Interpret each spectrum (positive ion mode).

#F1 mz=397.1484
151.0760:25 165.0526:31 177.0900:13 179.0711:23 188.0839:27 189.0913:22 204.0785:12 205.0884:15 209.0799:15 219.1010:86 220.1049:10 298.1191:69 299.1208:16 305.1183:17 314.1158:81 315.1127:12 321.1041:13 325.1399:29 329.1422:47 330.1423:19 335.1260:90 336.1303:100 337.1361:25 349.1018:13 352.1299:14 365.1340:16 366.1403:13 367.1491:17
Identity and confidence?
Tentative composition C19H25O9+. The call may need more than this one scan. Some main peaks are unassigned, so the spectrum may be mixed. Elutes at 9.9 min.

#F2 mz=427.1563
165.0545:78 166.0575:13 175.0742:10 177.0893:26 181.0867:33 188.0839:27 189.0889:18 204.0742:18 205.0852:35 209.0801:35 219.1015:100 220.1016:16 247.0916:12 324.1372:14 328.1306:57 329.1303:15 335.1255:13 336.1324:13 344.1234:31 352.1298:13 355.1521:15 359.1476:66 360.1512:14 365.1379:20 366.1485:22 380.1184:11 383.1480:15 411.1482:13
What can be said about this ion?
Reads as calcium adduct ion (CaC18H29NO8+). Elutes at 10.3 min.

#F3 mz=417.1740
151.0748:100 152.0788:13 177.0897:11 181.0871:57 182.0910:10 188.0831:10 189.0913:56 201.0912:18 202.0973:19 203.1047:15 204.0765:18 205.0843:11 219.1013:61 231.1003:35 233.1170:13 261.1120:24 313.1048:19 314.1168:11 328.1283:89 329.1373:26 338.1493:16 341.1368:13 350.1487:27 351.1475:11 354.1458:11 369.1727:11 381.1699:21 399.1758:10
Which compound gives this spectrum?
Tentative composition C19H29O10+. The call may need more than this one scan. Elutes at 11.7 min.
Fragment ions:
  151.0748 C9H11O2+
  177.0897 C11H13O2+
  181.0871 C10H13O3+
  189.0913 C12H13O2+
  201.0912 C13H13O2+
  203.1047 C13H15O2+
  205.0843 C12H13O3+
  219.1013 C13H15O3+
  233.1170 C14H17O3+
  313.1048 C18H17O5+
  351.1475 C18H23O7+ loss of CH6O3

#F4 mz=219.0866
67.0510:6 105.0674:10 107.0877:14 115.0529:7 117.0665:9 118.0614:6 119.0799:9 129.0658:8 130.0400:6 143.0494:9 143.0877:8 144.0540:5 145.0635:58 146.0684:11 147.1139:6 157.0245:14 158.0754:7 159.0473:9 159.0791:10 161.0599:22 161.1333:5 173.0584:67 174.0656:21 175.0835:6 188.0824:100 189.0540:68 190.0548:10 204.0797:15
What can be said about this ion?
Reads as calcium adduct ion (CaC6H17N3O3+). Elutes at 11.8 min.

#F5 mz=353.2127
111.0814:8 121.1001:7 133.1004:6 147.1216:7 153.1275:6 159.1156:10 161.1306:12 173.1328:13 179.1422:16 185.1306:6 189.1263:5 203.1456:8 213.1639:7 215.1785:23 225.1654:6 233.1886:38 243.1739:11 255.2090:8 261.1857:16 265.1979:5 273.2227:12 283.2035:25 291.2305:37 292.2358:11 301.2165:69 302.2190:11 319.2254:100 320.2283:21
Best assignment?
Tentative composition C20H33O3S+. Elutes at 12.4 min.
Fragment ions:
  111.0814 C7H11O+
  121.1001 C9H13+
  133.1004 C10H13+
  147.1216 C8H19S+
  153.1275 C10H17O+
  159.1156 C12H15+
  161.1306 C12H17+
  173.1328 C13H17+
  179.1422 C12H19O+
  185.1306 C14H17+
  189.1263 C13H17O+
  203.1456 C11H23OS+
  213.1639 C16H21+
  215.1785 C16H23+
  233.1886 C16H25O+
  243.1739 C17H23O+
  255.2090 C19H27+ loss of CH6O3S
  283.2035 C20H27O+ loss of H6O2S
  291.2305 C19H31O2+ loss of CH2OS
  319.2254 C20H31O3+ loss of H2S

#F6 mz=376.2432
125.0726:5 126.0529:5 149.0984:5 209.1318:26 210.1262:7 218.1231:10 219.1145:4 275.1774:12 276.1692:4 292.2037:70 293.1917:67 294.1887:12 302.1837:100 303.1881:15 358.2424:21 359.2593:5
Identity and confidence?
Tentative composition C22H34NO4+. A better scan would help confirm this. Elutes at 12.8 min.
Fragment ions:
  275.1774 C21H23+
  292.2037 C21H26N+ loss of CH8O4
  293.1917 C21H25O+ loss of CH9NO3

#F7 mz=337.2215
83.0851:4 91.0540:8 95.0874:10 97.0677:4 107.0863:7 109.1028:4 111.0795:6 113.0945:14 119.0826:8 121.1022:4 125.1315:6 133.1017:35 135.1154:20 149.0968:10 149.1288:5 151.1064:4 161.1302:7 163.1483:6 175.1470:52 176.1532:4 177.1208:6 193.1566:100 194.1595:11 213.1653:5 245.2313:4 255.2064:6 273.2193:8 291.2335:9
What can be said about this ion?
Tentative composition C17H29N4O3+. The call may need more than this one scan. Elutes at 13.0 min.
Fragment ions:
  83.0851 C6H11+
  91.0540 C7H7+
  107.0863 C8H11+
  111.0795 C7H11O+
  119.0826 C4H11N2O2+
  121.1022 C9H13+
  125.1315 C9H17+
  133.1017 C10H13+
  135.1154 C10H15+
  149.0968 C10H13O+
  149.1288 C6H17N2O2+
  161.1302 C7H17N2O2+
  163.1483 C12H19+
  175.1470 C13H19+
  255.2064 C14H27N2O2+ loss of C3H2N2O

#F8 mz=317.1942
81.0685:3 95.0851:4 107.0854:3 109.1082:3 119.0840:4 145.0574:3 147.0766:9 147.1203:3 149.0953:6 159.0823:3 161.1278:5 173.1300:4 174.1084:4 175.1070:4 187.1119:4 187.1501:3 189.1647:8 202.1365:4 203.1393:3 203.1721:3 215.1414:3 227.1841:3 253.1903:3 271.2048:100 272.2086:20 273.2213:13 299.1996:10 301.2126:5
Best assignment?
Tentative composition C16H29O6+. The call may need more than this one scan. Some main peaks are unassigned, so the spectrum may be mixed. Elutes at 14.3 min.

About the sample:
Source: Eremophila perglandulosa
Instrument: micrOTOF-Q II
Material: leaf extract
Phylogenetic clade: h
Setting: eremean
Dataset: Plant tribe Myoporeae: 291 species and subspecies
Tags: Eremophila, Scrophulariaceae, Myoporeae, diterpenoid, serrulatane, viscidane
